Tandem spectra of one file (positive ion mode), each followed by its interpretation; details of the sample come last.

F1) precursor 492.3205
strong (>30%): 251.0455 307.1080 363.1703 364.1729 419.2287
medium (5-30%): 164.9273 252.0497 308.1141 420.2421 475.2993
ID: [M+NH4]+ of C28H43O4P; best candidate, uncertain: bis(2,4-ditert-butylphenyl) hydrogen phosphate, CC(C)(C)c1ccc(OP(=O)(O)Oc2ccc(C(C)(C)C)cc2C(C)(C)C)c(C(C)(C)C)c1. Class: Organic phosphoric acids and derivatives. RT 488 s.
Annotated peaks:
  251.0455 C12H12O4P+
  307.1080 C16H20O4P+
  363.1703 C20H28O4P+
  475.2993 C28H44O4P+ loss of NH3
Ranked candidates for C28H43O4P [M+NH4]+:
  bis(2,4-ditert-butylphenyl) hydrogen phosphate, CC(C)(C)c1ccc(OP(=O)(O)Oc2ccc(C(C)(C)C)cc2C(C)(C)C)c(C(C)(C)C)c1: 0.60
  bis(2,6-ditert-butylphenyl) hydrogen phosphate, CC(C)(C)c1cccc(C(C)(C)C)c1OP(=O)(O)Oc1c(C(C)(C)C)cccc1C(C)(C)C: 0.04
  bis(3,5-ditert-butylphenyl) hydrogen phosphate, CC(C)(C)c1cc(OP(=O)(O)Oc2cc(C(C)(C)C)cc(C(C)(C)C)c2)cc(C(C)(C)C)c1: 0.03
  other: 0.33

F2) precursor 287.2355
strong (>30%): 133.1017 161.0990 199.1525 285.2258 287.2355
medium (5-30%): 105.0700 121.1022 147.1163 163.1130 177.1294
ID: Best ion formula, uncertain: C20H31O+. RT 492 s.
Annotated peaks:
  105.0700 C8H9+
  121.1022 C9H13+
  133.1017 C10H13+
  147.1163 C11H15+
  163.1130 C11H15O+
  177.1294 C12H17O+
  287.2355 precursor

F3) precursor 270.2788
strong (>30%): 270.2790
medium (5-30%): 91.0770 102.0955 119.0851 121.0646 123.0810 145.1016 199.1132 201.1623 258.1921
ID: The ion is C17H36NO+. A better scan would help confirm this. Some main peaks are unassigned, so the spectrum may be mixed. RT 496 s.

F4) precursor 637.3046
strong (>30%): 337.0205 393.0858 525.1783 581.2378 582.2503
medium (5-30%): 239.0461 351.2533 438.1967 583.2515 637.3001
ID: Best ion formula, uncertain: C33H51O8P2+. RT 505 s.
Annotated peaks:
  351.2533 C21H35O4+
  393.0858 C15H23O8P2+
  525.1783 C25H35O8P2+
  581.2378 C29H43O8P2+ loss of C4H8
  637.3001 precursor
Ranked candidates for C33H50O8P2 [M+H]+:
  CC(C)(C)c1ccc(OP2(=O)OCC3(CO2)COP(=O)(Oc2ccc(C(C)(C)C)cc2C(C)(C)C)OC3)c(C(C)(C)C)c1: 0.47
  other: 0.53

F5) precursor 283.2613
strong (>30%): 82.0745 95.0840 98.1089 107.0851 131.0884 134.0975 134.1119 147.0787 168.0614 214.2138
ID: Best ion formula, uncertain: C18H35O2+. A better scan would help confirm this. Some main peaks are unassigned, so the spectrum may be mixed. RT 525 s.

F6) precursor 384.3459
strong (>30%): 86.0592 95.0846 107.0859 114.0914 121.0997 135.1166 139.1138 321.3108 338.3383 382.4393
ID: Best ion formula, uncertain: C23H46NO3+. RT 526 s.
Annotated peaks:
  86.0592 C4H8NO+
  95.0846 C7H11+
  107.0859 C8H11+
  114.0914 C6H12NO+
  121.0997 C9H13+
  135.1166 C10H15+
  338.3383 C22H44NO+ loss of CH2O2

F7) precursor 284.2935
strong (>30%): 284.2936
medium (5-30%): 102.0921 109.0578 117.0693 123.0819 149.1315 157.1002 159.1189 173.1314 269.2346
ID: Best ion formula, uncertain: C18H38NO+. A better scan would help confirm this. RT 526 s.

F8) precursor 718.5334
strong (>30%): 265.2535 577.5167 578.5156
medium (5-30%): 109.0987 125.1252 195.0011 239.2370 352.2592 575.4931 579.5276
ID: Likely the lipid PE 34:1 (C39H76NO8P, [M+H]+). RT 541 s.
Annotated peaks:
  239.2370 C16H31O+
  265.2535 C18H33O+
  352.2592 C17H39NO4P+
  577.5167 C37H69O4+
  578.5156 C36H68NO4+

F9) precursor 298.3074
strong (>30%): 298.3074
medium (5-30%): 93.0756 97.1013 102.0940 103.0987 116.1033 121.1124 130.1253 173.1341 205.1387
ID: Best ion formula, uncertain: C19H40NO+. A better scan would help confirm this. RT 542 s.

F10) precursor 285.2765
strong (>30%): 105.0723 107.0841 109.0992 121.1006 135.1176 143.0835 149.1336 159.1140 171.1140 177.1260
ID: Best ion formula, uncertain: C18H37O2+. A better scan would help confirm this. Some main peaks are unassigned, so the spectrum may be mixed. RT 554 s.

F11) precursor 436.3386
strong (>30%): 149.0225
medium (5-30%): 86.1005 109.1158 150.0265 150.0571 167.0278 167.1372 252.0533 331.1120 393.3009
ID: Best ion formula, uncertain: C26H46NO4+. A better scan would help confirm this. RT 566 s.
Annotated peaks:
  149.0225 C8H5O3+
  393.3009 C24H41O4+ loss of C2H5N

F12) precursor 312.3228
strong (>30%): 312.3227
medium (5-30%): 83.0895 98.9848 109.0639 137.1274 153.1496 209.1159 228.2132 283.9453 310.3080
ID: Best ion formula, uncertain: C20H42NO+. A better scan would help confirm this. RT 569 s.

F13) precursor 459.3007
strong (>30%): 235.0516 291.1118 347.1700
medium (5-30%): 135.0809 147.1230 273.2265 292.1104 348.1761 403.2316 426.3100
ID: [M+Na]+ of C28H40N2O2; best candidate, uncertain: Bialamicol, C=CCc1cc(-c2cc(CC=C)c(O)c(CN(CC)CC)c2)cc(CN(CC)CC)c1O. A better scan would help confirm this. RT 573 s.
Annotated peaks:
  135.0809 C9H11O+
  291.1118 C16H16N2NaO2+
  347.1700 C20H24N2NaO2+
  403.2316 C24H32N2NaO2+ loss of C4H8
Ranked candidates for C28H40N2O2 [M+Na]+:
  Bialamicol, C=CCc1cc(-c2cc(CC=C)c(O)c(CN(CC)CC)c2)cc(CN(CC)CC)c1O: 0.52
  other: 0.48

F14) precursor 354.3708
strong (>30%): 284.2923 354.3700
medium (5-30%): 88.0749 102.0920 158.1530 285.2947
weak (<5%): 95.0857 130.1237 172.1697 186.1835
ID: C23H48NO+; most likely C23H47NO as [M+H]+. No structure assigned. RT 590 s.
Annotated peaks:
  88.0749 C4H10NO+
  95.0857 C7H11+
  102.0920 C5H12NO+
  130.1237 C7H16NO+
  158.1530 C9H20NO+
  172.1697 C10H22NO+
  186.1835 C11H24NO+
  284.2923 C18H38NO+ loss of C5H10
  354.3700 precursor
Ranked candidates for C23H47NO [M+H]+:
  amylamine-C18:0, CCCCCCCCCCCCCCCCCC(=O)NCCCCC: 0.14
  N-(3-methylbutyl)octadecanamide, CCCCCCCCCCCCCCCCCC(=O)NCCC(C)C: 0.08
  other: 0.78

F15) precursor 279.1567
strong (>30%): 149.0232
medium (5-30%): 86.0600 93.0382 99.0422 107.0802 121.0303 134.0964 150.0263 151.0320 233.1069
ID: [M+H]+ of C16H22O4; a weak lead is Dibutyl phthalate, CCCCOC(=O)c1ccccc1C(=O)OCCCC or something close to it. Class: Benzene and substituted derivatives. RT 595 s.
Annotated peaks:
  121.0303 C7H5O2+
  149.0232 C8H5O3+
Ranked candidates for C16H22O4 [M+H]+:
  Octyl hydrogen phthalate, CCCCCCCCOC(=O)c1ccccc1C(=O)O: 0.14
  Dibutyl phthalate, CCCCOC(=O)c1ccccc1C(=O)OCCCC: 0.03
  other: 0.83

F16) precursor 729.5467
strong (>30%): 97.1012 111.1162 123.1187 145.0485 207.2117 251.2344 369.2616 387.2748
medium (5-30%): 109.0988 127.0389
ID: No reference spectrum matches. No formula scored well. Fragments with one fitting formula: 123.1187 C9H15+, 111.1162 C8H15+, 97.1012 C7H13+. RT 601 s.

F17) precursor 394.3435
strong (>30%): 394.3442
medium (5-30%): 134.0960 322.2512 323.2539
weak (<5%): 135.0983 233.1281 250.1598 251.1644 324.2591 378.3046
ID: [M+H]+ of C28H43N; best candidate, uncertain: DODPA, CC(C)(C)CC(C)(C)c1ccc(Nc2ccc(C(C)(C)CC(C)(C)C)cc2)cc1. A better scan would help confirm this. RT 605 s.
Annotated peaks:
  134.0960 C9H12N+
  322.2512 C23H32N+ loss of C5H12
  394.3442 precursor
Ranked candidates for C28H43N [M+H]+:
  DODPA, CC(C)(C)CC(C)(C)c1ccc(Nc2ccc(C(C)(C)CC(C)(C)C)cc2)cc1: 0.58
  CCC(C)CC(C)(C)c1ccc(Nc2ccc(C(C)(C)CC(C)(C)C)cc2)cc1: 0.05
  other: 0.37

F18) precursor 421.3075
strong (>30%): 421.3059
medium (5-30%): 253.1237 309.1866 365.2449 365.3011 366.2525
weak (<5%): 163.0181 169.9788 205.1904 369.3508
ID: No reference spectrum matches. Ranked ion formulas (unconfirmed): C24H41N2O4+ 0.10. Neutral losses: C4H8 to 365.2449. RT 614 s.

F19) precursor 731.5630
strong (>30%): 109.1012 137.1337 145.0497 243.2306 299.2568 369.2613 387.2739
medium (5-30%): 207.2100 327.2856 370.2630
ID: Best ion formula, uncertain: C41H79O10+. RT 629 s.
Annotated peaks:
  109.1012 C8H13+
  137.1337 C10H17+
  145.0497 C6H9O4+
  207.2100 C15H27+
  243.2306 C15H31O2+
  299.2568 C18H35O3+
  387.2739 C21H39O6+

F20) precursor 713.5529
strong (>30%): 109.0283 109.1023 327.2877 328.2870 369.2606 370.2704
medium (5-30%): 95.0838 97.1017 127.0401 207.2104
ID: Best ion formula, uncertain: C41H77O9+. Another ion of the same compound would help confirm this. RT 630 s.
Annotated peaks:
  95.0838 C7H11+
  97.1017 C7H13+
  109.0283 C6H5O2+
  109.1023 C8H13+
  127.0401 C6H7O3+
  207.2104 C15H27+
  327.2877 C20H39O3+

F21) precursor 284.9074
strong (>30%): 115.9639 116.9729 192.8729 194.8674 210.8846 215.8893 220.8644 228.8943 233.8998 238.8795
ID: Reads as inorganic or metal-containing ion. A better scan would help confirm this. RT 658 s.

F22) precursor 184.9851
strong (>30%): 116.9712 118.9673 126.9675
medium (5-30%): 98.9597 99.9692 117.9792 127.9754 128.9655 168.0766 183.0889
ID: Reads as inorganic or metal-containing ion. A better scan would help confirm this. RT 678 s.

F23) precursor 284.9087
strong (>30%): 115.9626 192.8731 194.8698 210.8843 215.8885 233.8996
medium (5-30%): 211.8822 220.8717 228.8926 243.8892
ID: Reads as inorganic or metal-containing ion. RT 689 s.

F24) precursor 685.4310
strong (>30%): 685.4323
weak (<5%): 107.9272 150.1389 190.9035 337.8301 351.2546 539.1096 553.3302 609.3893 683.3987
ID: Best ion formula, uncertain: C42H63NaO4P+. Another ion of the same compound would help confirm this. RT 692 s.

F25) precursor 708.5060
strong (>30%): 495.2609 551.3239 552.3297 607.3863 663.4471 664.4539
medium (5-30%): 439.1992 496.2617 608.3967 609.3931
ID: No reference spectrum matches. Ranked ion formulas (unconfirmed): C40H70NO9+ 0.21. Neutral losses: C2H7N to 663.4471. RT 694 s.

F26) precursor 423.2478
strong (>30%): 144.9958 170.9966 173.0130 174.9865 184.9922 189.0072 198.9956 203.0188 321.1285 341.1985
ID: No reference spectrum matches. No formula scored well. RT 699 s.

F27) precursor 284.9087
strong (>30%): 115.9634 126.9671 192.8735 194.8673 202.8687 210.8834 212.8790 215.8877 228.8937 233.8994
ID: Reads as inorganic or metal-containing ion. A better scan would help confirm this. RT 723 s.

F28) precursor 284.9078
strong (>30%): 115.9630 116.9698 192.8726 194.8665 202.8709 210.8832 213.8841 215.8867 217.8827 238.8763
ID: Reads as inorganic or metal-containing ion. RT 754 s.

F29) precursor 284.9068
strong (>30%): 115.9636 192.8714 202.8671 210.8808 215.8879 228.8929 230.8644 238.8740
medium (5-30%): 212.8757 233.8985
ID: Reads as inorganic or metal-containing ion. RT 781 s.

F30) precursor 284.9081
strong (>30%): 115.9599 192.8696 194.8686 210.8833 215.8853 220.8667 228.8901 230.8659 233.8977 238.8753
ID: Reads as inorganic or metal-containing ion. A better scan would help confirm this. RT 827 s.

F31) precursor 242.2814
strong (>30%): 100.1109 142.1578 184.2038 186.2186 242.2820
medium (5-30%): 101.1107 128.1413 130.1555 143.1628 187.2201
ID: The ion is C16H36N+. Class: Organonitrogen compounds. A better scan would help confirm this. RT 841 s.
Annotated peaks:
  100.1109 C6H14N+
  142.1578 C9H20N+
  242.2820 precursor

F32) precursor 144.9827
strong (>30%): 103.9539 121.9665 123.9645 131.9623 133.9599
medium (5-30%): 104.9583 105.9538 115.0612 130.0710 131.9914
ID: Reads as inorganic or metal-containing ion. RT 841 s.

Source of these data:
Source given for the study: environmental samples
MS platform: maXis
Preparation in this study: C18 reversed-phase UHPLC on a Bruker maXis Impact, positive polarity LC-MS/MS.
Material: bacterial isolate
Setting: cave
Project: Cave Bacteria Metabolic Profiling
